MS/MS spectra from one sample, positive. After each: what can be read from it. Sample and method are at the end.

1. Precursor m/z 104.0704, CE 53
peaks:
  58.0656: 1000  # C3H8N+
  60.0812: 999  # C3H10N+
  82.9708: 71
  85.9834: 73
Which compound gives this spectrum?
Likely formula C4H9NO2 ([M+H]+, ion C4H10NO2+). The spectrum may be mixed. Retention 11 s.

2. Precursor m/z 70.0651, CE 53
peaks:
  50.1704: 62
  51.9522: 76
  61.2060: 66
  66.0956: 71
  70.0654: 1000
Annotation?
Ion formula probably C4H8N+. May be an in-source fragment. Retention 18 s.

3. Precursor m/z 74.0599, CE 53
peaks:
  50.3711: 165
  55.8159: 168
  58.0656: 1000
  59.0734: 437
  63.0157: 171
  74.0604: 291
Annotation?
The ion is C3H8NO+. The spectrum may be mixed. Retention 21 s.

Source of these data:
Organism: Rattus norvegicus
MS platform: Thermo Q Exactive Orbitrap
Study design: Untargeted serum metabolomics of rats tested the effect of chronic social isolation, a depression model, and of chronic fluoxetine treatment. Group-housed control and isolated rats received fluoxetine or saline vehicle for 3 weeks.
This injection: treatment: fluoxetine; time: 3 weeks treatment; dose: 15 mg/kg/day; health: control (group housed); material: serum
Title: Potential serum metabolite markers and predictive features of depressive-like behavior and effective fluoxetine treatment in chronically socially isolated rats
